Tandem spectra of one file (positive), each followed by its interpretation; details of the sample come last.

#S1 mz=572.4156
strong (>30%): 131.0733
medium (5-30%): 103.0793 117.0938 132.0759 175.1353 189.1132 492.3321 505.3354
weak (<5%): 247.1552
Tentative composition C31H58NO8+. This spectrum alone may not be enough to confirm it. RT 5.5 min.
Annotated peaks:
  175.1353: C9H19O3+
  189.1132: C9H17O4+
  492.3321: C28H46NO6+

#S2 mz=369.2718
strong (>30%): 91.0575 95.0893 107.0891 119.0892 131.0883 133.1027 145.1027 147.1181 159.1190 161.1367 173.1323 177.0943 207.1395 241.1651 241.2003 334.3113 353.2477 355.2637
By mass alone: 147.1181 C11H15+, 145.1027 C11H13+, 133.1027 C10H13+. RT 5.5 min.

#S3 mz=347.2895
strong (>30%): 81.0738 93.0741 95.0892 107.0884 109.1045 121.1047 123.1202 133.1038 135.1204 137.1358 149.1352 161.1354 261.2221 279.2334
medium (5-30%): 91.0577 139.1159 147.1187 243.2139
By mass alone: 147.1187 C11H15+. RT 5.5 min.

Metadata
Species: Mus musculus
Mass spectrometer: impact
Study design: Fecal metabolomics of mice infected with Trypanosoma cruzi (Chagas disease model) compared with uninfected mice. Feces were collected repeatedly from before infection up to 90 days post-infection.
Method: LC-MS C18 positive ESI, maXis Impact
Latitude and longitude as deposited: 32.84 N, 117.26 W
Treatment: uninfected control
Infection phase: post
Material: feces
Time: day 14 post-infection
Extract: 50% methanol
Health: healthy
Tags: Chagas, fecal, Trypanosoma cruzi
Accession: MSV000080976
